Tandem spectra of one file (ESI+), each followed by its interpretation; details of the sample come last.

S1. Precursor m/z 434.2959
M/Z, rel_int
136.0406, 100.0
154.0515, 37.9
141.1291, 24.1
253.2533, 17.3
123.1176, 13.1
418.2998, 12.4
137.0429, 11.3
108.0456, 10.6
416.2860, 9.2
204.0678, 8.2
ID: By mass alone: 123.1176 C9H15+. It comes off at 643 s.

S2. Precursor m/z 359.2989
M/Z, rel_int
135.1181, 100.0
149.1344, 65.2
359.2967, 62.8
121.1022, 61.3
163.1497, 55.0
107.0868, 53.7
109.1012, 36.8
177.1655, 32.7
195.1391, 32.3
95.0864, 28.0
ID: By mass alone: 121.1022 C9H13+, 109.1012 C8H13+, 95.0864 C7H11+. It comes off at 587 s.

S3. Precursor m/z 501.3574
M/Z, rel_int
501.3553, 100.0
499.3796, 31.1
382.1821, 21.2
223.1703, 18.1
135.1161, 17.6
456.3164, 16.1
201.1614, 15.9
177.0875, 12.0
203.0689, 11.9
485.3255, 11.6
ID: Tentative composition C31H49O5+. This scan alone may not settle the call. It comes off at 535 s.

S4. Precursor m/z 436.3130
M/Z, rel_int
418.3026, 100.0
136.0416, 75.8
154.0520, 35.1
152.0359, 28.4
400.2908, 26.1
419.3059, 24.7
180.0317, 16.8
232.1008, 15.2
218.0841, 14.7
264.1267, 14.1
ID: Losses from the precursor: H2O to 418.3026, 2 H2O to 400.2908. It comes off at 626 s.

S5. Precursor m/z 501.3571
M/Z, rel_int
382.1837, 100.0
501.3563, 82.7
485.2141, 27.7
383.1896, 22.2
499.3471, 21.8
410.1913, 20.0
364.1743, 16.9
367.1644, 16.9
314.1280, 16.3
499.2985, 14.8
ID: Tentative composition C31H49O5+. Some main peaks are unassigned, so the spectrum may be mixed. It comes off at 538 s.

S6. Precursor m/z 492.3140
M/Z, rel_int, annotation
372.2542, 100.0, 
354.2435, 59.4, 
373.2583, 40.2, 
355.2472, 27.4, 
242.1177, 27.3, C15H16NO2+
356.2472, 14.2, 
166.0504, 13.2, C8H8NO3+
374.2576, 12.8, 
148.0402, 12.6, C8H6NO2+
165.0917, 12.3, C10H13O2+
ID: Tentative composition C28H46NO4S+. This ion alone may not settle the call. (p = 0.90). It comes off at 525 s.

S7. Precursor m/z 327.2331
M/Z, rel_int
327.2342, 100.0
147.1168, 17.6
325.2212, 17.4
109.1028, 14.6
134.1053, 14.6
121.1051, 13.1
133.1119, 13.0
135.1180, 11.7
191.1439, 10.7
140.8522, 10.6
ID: Tentative composition C22H31O2+. It comes off at 590 s.

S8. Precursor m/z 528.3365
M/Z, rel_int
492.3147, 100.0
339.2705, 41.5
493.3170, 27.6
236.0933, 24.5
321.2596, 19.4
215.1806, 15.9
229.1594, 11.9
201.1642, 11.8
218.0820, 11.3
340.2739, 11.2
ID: Composition C31H46NO6+; not identified further. It comes off at 525 s.

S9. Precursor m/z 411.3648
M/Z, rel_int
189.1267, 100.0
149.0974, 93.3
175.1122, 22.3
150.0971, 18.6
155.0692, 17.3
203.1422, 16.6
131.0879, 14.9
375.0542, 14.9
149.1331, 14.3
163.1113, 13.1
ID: Tentative composition C29H47O+. This scan alone may not settle the call. It comes off at 549 s.

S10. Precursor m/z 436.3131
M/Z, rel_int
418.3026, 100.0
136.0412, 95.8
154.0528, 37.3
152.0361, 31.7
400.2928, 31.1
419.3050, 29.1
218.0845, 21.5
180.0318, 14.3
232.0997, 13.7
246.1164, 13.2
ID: Losses from the precursor: H2O to 418.3026, 2 H2O to 400.2928. It comes off at 627 s.

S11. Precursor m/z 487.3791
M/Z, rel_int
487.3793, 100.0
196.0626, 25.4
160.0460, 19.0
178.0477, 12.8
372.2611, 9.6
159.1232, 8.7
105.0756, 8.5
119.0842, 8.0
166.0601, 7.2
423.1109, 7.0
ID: By mass alone: 159.1232 C6H15N4O+. It comes off at 548 s.

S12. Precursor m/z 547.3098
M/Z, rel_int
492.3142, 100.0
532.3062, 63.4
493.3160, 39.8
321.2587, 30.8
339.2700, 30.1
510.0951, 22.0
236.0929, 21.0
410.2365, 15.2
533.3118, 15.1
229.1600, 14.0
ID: No annotation. It comes off at 528 s.

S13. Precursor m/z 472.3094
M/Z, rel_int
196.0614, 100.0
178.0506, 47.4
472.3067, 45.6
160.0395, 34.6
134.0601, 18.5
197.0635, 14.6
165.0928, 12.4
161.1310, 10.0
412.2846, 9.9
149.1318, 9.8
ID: By mass alone: 149.1318 C11H17+. It comes off at 556 s.

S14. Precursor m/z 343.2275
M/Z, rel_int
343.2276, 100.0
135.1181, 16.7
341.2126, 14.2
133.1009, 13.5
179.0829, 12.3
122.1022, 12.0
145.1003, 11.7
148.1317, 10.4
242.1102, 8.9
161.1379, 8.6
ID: Composition C22H31O3+; not identified further. It comes off at 563 s.

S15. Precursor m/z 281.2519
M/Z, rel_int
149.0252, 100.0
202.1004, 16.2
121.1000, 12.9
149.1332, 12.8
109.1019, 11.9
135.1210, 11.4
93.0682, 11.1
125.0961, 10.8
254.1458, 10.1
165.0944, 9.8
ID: Not annotated. It comes off at 641 s.

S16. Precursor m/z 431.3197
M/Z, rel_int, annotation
287.2023, 100.0, C19H27O2+
269.1899, 86.8, C19H25O+
139.0758, 49.5, C8H11O2+
251.1814, 49.5, 
253.1959, 34.7, C19H25+
271.2038, 32.3, C19H27O+
157.1024, 29.1, 
121.0658, 27.8, C8H9O+
195.1191, 24.9, 
149.1347, 24.1, 
ID: Likely Ruscogenin, CC1CCC2(OC1)OC1CC3C4CC=C5CC(O)CC(O)C5(C)C4CCC3(C)C1C2C or a close isomer (C27H42O4, [M+H]+). (p = 0.84). It comes off at 582 s.
Possible structures for C27H42O4 [M+H]+ (probability): Ruscogenin, CC1CCC2(OC1)OC1CC3C4CC=C5CC(O)CC(O)C5(C)C4CCC3(C)C1C2C (48%); Yuccagenin, CC1CCC2(OC1)OC1CC3C4CC=C5CC(O)C(O)CC5(C)C4CCC3(C)C1C2C (25%); CC1CCC2(OC1)OC1CC3C4CC=C5CC(OO)CCC5(C)C4CCC3(C)C1C2C (3%); none of these (24%)

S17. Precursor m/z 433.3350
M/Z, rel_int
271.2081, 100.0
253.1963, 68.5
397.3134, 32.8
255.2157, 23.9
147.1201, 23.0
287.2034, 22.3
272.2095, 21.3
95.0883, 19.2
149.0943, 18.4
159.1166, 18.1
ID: Tentative composition C27H45O4+. This scan alone may not settle the call. Some main peaks are unassigned, so the spectrum may be mixed. It comes off at 571 s.

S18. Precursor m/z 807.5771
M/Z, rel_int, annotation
415.2854, 100.0, C26H39O4+
413.2652, 41.2, 
416.2891, 38.1, 
155.0705, 27.2, C8H11O3+
433.2912, 20.8, 
474.3228, 19.7, 
414.2687, 17.7, 
473.3220, 13.7, 
489.2881, 12.9, 
374.2391, 12.2, 
ID: Tentative composition C48H80NaO8+. (p = 0.80). It comes off at 519 s.

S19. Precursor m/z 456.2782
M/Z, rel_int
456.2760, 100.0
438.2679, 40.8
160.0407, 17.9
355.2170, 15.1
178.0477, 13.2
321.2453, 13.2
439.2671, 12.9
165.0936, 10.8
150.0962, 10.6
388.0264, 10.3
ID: Losses from the precursor: H2O to 438.2679. It comes off at 644 s.

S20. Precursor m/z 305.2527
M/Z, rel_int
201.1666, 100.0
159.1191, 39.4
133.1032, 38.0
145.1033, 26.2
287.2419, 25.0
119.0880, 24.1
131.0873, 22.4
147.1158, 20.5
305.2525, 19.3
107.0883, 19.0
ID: Losses from the precursor: H2O to 287.2419. It comes off at 626 s.

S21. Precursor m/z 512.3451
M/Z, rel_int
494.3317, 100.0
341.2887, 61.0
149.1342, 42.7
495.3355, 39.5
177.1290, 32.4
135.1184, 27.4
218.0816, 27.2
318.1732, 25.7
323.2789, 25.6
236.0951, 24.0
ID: Losses from the precursor: H2O to 494.3317. It comes off at 631 s.

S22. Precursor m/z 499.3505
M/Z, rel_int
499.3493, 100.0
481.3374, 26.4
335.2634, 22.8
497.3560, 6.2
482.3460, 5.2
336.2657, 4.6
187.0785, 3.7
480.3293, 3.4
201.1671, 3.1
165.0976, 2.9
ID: Losses from the precursor: H2O to 481.3374. It comes off at 618 s.

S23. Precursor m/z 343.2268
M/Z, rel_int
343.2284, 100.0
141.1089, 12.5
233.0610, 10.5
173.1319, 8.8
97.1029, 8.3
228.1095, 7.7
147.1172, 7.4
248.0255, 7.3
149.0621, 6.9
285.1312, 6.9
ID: Tentative composition C22H31O3+. It comes off at 562 s.

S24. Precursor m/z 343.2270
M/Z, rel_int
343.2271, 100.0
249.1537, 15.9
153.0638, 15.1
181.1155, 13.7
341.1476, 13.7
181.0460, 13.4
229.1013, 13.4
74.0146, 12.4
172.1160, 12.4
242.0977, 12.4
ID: Tentative composition C22H31O3+. The call may need more than this one scan. Some main peaks are unassigned, so the spectrum may be mixed. It comes off at 546 s.

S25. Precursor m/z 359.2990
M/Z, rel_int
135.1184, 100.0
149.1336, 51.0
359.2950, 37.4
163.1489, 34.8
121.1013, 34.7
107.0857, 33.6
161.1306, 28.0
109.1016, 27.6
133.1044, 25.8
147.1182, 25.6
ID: By mass alone: 121.1013 C9H13+, 109.1016 C8H13+, 107.0857 C8H11+. It comes off at 587 s.

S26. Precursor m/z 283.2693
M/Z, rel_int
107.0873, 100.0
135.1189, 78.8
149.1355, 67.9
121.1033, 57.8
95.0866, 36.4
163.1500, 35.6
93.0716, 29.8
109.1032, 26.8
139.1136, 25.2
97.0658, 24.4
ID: Not annotated. It comes off at 619 s.

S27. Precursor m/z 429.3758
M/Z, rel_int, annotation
149.0970, 100.0, C10H13O+
189.1287, 64.8, 
175.1122, 14.0, C12H15O+
203.1444, 12.5, 
190.1304, 10.4, 
165.0910, 8.9, C10H13O2+
173.0898, 8.9, 
269.1922, 8.5, 
251.1863, 8.4, 
287.2036, 8.4, 
ID: Tentative composition C29H49O2+. This scan alone may not settle the call. (p = 0.85). It comes off at 552 s.

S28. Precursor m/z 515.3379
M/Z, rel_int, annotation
515.3380, 100.0, C29H48NaO6+ precursor
497.3245, 73.1, C29H46NaO5+
377.1995, 13.0, 
499.3372, 12.0, 
513.2990, 10.7, 
513.3542, 10.6, 
498.3255, 9.0, 
189.1641, 8.3, C14H21+
425.2971, 7.4, 
219.1329, 7.3, 
ID: Tentative composition C29H48NaO6+. This scan alone may not settle the call. (p = 0.75). It comes off at 561 s.

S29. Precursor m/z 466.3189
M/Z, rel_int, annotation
348.2549, 100.0, C21H34NO3+
330.2434, 69.8, C21H32NO2+
331.2482, 20.6, 
349.2579, 20.5, 
136.0394, 4.8, C7H6NO2+
148.0383, 4.7, C8H6NO2+
332.2466, 4.6, 
ID: Ion C26H44NO6+, likely [M+H]+ of C26H43NO6; structure open. Class: Benzene and substituted derivatives. (p = 0.77). It comes off at 529 s.

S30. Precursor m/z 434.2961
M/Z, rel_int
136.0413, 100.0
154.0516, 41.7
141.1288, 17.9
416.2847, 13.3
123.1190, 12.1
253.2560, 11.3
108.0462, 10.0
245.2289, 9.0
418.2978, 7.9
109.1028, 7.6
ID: Losses from the precursor: H2O to 416.2847. It comes off at 645 s.

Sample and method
Organism or sample type: Homo sapiens
MS platform: maXis
Study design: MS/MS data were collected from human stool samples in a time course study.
Method: maXis instrument, MS/MS
Material: stool
Project: Human Stool Study from Human Stool
